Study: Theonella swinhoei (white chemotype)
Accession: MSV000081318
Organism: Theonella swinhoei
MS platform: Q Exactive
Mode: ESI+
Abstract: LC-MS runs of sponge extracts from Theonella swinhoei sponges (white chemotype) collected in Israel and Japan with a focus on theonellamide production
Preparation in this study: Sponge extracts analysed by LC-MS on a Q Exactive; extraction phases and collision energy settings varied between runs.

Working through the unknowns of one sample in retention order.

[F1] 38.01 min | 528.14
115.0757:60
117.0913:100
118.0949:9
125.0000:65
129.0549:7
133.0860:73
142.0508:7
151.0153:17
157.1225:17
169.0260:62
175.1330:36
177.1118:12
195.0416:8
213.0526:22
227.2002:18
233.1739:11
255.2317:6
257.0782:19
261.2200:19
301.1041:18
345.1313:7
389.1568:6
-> Small ions: 142.0508 C6H8NO3+, 129.0549 C6H9O3+, 117.0913 C6H13O2+, 115.0757 C6H11O2+. No formula scored well. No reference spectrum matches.

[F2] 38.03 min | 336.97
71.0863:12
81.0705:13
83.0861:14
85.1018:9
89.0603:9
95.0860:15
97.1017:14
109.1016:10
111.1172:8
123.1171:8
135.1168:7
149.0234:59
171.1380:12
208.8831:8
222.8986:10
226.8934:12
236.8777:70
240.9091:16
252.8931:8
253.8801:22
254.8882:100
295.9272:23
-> Small ions: 135.1168 C10H15+, 123.1171 C9H15+, 111.1172 C8H15+, 109.1016 C8H13+, 97.1017 C7H13+, 95.0860 C7H11+, 89.0603 C4H9O2+, 85.1018 C6H13+, 83.0861 C6H11+, 81.0705 C6H9+, 71.0863 C5H11+. No formula scored well. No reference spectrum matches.

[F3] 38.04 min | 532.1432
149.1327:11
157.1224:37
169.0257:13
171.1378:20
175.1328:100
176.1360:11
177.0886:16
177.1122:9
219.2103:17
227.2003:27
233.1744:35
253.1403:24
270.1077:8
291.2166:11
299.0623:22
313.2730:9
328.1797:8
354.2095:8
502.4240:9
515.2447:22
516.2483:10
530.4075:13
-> Small ions: 149.1327 C11H17+. No formula scored well. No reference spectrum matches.

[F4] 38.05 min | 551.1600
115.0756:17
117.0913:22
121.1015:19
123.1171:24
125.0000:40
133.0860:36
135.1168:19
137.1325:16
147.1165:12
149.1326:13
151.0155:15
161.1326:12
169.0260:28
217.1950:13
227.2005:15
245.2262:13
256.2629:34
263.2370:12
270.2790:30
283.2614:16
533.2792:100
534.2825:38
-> Small ions: 161.1326 C12H17+, 149.1326 C11H17+, 137.1325 C10H17+, 135.1168 C10H15+, 123.1171 C9H15+, 121.1015 C9H13+, 117.0913 C6H13O2+, 115.0756 C6H11O2+. No formula scored well. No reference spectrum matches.

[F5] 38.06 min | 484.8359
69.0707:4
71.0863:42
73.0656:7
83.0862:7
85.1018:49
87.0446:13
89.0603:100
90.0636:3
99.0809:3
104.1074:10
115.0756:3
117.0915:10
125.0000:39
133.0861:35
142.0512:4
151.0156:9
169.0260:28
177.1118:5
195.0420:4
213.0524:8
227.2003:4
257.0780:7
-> Small ions: 117.0915 C6H13O2+, 104.1074 C5H14NO+, 89.0603 C4H9O2+, 87.0446 C4H7O2+, 85.1018 C6H13+, 83.0862 C6H11+, 73.0656 C4H9O+, 71.0863 C5H11+. Often a marker: 89.0603 (polyethylene glycol unit); isomers are possible. No formula scored well. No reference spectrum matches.

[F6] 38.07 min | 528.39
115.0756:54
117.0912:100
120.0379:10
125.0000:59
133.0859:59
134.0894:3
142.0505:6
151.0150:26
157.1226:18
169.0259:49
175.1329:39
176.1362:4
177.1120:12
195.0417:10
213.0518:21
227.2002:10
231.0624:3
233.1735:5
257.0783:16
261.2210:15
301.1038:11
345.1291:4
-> Small ions: 142.0505 C6H8NO3+, 117.0912 C6H13O2+, 115.0756 C6H11O2+. No formula scored well. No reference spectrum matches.

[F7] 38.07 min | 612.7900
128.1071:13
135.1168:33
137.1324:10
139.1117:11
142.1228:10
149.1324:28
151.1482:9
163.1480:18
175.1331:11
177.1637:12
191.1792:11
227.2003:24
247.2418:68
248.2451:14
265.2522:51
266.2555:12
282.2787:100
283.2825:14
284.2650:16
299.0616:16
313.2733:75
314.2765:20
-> Small ions: 151.1482 C11H19+, 149.1324 C11H17+, 135.1168 C10H15+. No formula scored well. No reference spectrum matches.

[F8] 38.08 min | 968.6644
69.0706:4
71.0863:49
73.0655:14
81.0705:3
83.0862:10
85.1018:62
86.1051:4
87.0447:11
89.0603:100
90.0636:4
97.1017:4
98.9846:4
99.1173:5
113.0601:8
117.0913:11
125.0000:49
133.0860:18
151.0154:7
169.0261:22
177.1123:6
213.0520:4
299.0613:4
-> Small ions: 117.0913 C6H13O2+, 113.0601 C6H9O2+, 89.0603 C4H9O2+, 87.0447 C4H7O2+, 85.1018 C6H13+, 83.0862 C6H11+, 73.0655 C4H9O+, 71.0863 C5H11+. Often a marker: 89.0603 (polyethylene glycol unit); isomers are possible. No formula scored well. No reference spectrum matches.

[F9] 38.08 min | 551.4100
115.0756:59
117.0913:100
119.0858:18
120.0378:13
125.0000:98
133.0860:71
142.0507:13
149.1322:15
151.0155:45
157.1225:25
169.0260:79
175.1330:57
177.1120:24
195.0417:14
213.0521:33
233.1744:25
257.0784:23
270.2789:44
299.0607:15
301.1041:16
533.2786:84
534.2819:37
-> Small ions: 142.0507 C6H8NO3+, 119.0858 C9H11+, 117.0913 C6H13O2+, 115.0756 C6H11O2+. No formula scored well. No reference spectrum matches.

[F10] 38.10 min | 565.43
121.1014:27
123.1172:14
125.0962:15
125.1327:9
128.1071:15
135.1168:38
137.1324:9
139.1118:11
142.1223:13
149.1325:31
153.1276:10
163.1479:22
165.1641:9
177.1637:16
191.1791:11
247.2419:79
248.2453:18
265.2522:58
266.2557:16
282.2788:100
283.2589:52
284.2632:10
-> Small ions: 165.1641 C12H21+, 149.1325 C11H17+, 135.1168 C10H15+, 125.1327 C9H17+, 123.1172 C9H15+, 121.1014 C9H13+. No formula scored well. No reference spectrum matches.

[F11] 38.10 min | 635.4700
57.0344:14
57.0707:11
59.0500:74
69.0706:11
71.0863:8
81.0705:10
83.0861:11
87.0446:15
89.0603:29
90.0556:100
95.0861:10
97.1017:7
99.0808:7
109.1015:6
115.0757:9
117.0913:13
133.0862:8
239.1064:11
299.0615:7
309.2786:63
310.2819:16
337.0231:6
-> Small ions: 117.0913 C6H13O2+, 115.0757 C6H11O2+, 109.1015 C8H13+, 99.0808 C6H11O+, 97.1017 C7H13+, 95.0861 C7H11+, 90.0556 C3H8NO2+, 89.0603 C4H9O2+, 87.0446 C4H7O2+, 83.0861 C6H11+, 81.0705 C6H9+, 71.0863 C5H11+, 69.0706 C5H9+, 59.0500 C3H7O+, 57.0707 C4H9+, 57.0344 C3H5O+. Often a marker: 89.0603 (polyethylene glycol unit); isomers are possible. No formula scored well. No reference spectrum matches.

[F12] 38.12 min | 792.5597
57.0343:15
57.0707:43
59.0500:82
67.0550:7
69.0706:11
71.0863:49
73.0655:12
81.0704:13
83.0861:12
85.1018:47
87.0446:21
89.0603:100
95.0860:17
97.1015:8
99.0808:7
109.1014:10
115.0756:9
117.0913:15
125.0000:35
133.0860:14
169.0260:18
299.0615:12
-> Small ions: 117.0913 C6H13O2+, 115.0756 C6H11O2+, 109.1014 C8H13+, 99.0808 C6H11O+, 97.1015 C7H13+, 95.0860 C7H11+, 89.0603 C4H9O2+, 87.0446 C4H7O2+, 85.1018 C6H13+, 83.0861 C6H11+, 81.0704 C6H9+, 73.0655 C4H9O+, 71.0863 C5H11+, 69.0706 C5H9+, 67.0550 C5H7+, 59.0500 C3H7O+, 57.0707 C4H9+, 57.0343 C3H5O+. Often a marker: 89.0603 (polyethylene glycol unit); isomers are possible. No formula scored well. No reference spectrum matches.

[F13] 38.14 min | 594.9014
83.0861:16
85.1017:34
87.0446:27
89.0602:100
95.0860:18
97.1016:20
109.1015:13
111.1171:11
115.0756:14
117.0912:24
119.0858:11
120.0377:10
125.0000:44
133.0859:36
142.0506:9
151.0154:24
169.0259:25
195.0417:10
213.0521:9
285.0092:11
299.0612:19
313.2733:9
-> Small ions: 142.0506 C6H8NO3+, 119.0858 C9H11+, 115.0756 C6H11O2+, 111.1171 C8H15+, 109.1015 C8H13+, 97.1016 C7H13+, 95.0860 C7H11+, 89.0602 C4H9O2+, 87.0446 C4H7O2+, 85.1017 C6H13+, 83.0861 C6H11+. Often a marker: 89.0602 (polyethylene glycol unit); isomers are possible. No formula scored well. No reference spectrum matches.

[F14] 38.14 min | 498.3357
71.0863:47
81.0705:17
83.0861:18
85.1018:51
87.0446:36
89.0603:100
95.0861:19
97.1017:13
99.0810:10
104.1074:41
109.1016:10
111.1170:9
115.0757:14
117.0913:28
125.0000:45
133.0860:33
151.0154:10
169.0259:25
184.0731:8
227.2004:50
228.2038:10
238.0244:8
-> Small ions: 117.0913 C6H13O2+, 115.0757 C6H11O2+, 111.1170 C8H15+, 109.1016 C8H13+, 104.1074 C5H14NO+, 99.0810 C6H11O+, 97.1017 C7H13+, 95.0861 C7H11+, 89.0603 C4H9O2+, 87.0446 C4H7O2+, 85.1018 C6H13+, 83.0861 C6H11+, 81.0705 C6H9+, 71.0863 C5H11+. Often a marker: 104.1074 (choline), 89.0603 (polyethylene glycol unit); isomers are possible. No formula scored well. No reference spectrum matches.

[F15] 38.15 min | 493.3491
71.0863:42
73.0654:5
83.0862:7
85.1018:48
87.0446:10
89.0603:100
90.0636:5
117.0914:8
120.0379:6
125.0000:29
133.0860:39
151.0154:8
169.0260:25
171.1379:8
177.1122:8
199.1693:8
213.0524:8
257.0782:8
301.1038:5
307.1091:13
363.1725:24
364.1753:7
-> Small ions: 117.0914 C6H13O2+, 89.0603 C4H9O2+, 87.0446 C4H7O2+, 85.1018 C6H13+, 83.0862 C6H11+, 73.0654 C4H9O+, 71.0863 C5H11+. Often a marker: 89.0603 (polyethylene glycol unit); isomers are possible. No formula scored well. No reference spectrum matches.

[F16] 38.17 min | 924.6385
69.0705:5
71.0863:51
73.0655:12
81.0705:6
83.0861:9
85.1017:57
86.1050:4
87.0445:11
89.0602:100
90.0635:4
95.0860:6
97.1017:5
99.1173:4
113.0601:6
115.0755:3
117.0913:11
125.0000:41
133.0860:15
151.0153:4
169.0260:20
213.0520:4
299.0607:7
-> Small ions: 117.0913 C6H13O2+, 113.0601 C6H9O2+, 95.0860 C7H11+, 89.0602 C4H9O2+, 87.0445 C4H7O2+, 85.1017 C6H13+, 83.0861 C6H11+, 81.0705 C6H9+, 73.0655 C4H9O+, 71.0863 C5H11+, 69.0705 C5H9+. Often a marker: 89.0602 (polyethylene glycol unit); isomers are possible. No formula scored well. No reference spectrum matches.

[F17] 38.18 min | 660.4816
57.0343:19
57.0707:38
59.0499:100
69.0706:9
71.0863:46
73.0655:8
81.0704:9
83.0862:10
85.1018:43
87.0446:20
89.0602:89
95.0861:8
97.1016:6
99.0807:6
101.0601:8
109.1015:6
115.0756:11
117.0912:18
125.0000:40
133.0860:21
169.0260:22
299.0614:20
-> Small ions: 115.0756 C6H11O2+, 109.1015 C8H13+, 101.0601 C5H9O2+, 99.0807 C6H11O+, 97.1016 C7H13+, 95.0861 C7H11+, 89.0602 C4H9O2+, 87.0446 C4H7O2+, 85.1018 C6H13+, 83.0862 C6H11+, 81.0704 C6H9+, 73.0655 C4H9O+, 71.0863 C5H11+, 69.0706 C5H9+, 59.0499 C3H7O+, 57.0707 C4H9+, 57.0343 C3H5O+. Often a marker: 89.0602 (polyethylene glycol unit); isomers are possible. No formula scored well. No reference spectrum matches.

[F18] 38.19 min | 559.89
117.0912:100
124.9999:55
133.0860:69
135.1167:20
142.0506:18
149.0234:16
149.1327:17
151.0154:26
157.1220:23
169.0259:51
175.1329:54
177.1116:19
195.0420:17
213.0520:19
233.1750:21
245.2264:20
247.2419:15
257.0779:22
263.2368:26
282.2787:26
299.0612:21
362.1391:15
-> Small ions: 149.1327 C11H17+, 142.0506 C6H8NO3+, 117.0912 C6H13O2+. No formula scored well. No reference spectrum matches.

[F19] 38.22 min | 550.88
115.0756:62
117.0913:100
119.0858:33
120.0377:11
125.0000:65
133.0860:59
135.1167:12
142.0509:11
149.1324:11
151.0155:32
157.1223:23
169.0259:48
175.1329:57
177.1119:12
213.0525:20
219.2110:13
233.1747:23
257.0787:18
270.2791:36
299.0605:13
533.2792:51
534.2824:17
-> Small ions: 142.0509 C6H8NO3+, 135.1167 C10H15+, 119.0858 C9H11+, 117.0913 C6H13O2+, 115.0756 C6H11O2+. No formula scored well. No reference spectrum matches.

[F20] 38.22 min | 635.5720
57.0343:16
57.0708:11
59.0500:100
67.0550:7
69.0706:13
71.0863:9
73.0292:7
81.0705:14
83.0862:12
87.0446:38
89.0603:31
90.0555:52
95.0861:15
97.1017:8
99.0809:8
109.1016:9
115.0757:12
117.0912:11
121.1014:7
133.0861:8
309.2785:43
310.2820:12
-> Small ions: 121.1014 C9H13+, 117.0912 C6H13O2+, 115.0757 C6H11O2+, 109.1016 C8H13+, 99.0809 C6H11O+, 97.1017 C7H13+, 95.0861 C7H11+, 90.0555 C3H8NO2+, 89.0603 C4H9O2+, 87.0446 C4H7O2+, 83.0862 C6H11+, 81.0705 C6H9+, 73.0292 C3H5O2+, 71.0863 C5H11+, 69.0706 C5H9+, 67.0550 C5H7+, 59.0500 C3H7O+, 57.0708 C4H9+, 57.0343 C3H5O+. Often a marker: 89.0603 (polyethylene glycol unit); isomers are possible. No formula scored well. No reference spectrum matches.

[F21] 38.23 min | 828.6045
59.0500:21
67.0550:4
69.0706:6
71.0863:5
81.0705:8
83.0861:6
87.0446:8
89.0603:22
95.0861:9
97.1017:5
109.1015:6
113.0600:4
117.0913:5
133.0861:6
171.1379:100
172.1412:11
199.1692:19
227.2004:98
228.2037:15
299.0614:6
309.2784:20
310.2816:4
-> Small ions: 109.1015 C8H13+, 95.0861 C7H11+, 89.0603 C4H9O2+, 87.0446 C4H7O2+, 83.0861 C6H11+, 81.0705 C6H9+, 69.0706 C5H9+, 59.0500 C3H7O+. Often a marker: 89.0603 (polyethylene glycol unit); isomers are possible. No formula scored well. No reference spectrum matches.

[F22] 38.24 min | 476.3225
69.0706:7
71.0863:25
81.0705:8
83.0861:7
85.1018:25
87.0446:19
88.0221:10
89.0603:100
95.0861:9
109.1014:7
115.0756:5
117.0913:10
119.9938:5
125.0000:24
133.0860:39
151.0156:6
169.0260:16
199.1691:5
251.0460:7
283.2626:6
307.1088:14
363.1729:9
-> Small ions: 117.0913 C6H13O2+, 109.1014 C8H13+, 95.0861 C7H11+, 89.0603 C4H9O2+, 87.0446 C4H7O2+, 85.1018 C6H13+, 83.0861 C6H11+, 81.0705 C6H9+, 71.0863 C5H11+, 69.0706 C5H9+. Often a marker: 89.0603 (polyethylene glycol unit); isomers are possible. No formula scored well. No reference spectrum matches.
